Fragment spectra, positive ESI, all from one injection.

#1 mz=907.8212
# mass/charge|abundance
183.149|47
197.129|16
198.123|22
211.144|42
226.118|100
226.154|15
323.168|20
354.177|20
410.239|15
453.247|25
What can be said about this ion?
Formula: undetermined. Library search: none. RT = 303 s

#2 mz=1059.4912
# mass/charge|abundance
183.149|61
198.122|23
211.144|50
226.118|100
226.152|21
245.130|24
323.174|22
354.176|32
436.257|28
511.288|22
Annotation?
Formula: undetermined. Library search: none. RT = 306 s

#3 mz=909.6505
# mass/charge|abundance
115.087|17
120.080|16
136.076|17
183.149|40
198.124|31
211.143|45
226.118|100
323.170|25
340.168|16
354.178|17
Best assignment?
Small ions: 136.076 C8H10NO+, 120.080 C8H10N+, 115.087 C5H11N2O+. Formula: undetermined. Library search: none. RT = 307 s

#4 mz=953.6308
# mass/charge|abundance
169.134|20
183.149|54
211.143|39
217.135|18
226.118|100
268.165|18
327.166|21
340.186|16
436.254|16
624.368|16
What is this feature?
Small ions: 169.134 C9H17N2O+. Formula: undetermined. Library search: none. RT = 307 s

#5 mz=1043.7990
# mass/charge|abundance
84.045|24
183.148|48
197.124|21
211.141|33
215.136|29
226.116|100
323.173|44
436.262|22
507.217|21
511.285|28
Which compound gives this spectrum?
Small ions: 84.045 C4H6NO+. Formula: undetermined. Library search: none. RT = 309 s

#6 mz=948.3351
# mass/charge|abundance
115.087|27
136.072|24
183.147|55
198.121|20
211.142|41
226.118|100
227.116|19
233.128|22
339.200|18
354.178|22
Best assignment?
Small ions: 115.087 C5H11N2O+. Formula: undetermined. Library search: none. RT = 312 s

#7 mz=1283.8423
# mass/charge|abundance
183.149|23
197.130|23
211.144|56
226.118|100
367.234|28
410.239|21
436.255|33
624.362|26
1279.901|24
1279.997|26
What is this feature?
Formula: undetermined. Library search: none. RT = 322 s

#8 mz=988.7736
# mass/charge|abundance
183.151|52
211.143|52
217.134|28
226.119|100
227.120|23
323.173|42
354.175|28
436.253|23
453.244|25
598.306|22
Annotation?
Formula: undetermined. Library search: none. RT = 330 s

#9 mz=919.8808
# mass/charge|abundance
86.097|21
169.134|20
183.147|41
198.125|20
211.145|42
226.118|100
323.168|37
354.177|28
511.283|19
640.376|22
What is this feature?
Small ions: 169.134 C9H17N2O+, 86.097 C5H12N+. Formula: undetermined. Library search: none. RT = 333 s

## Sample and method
Organism: Homo sapiens
Mass spectrometer: maXis
Method: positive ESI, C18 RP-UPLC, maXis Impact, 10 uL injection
Extract: methanol-water (4:1)
Clinical group: healthy
Material: breast milk
Tags: breast milk, GNPS, SEED CMI
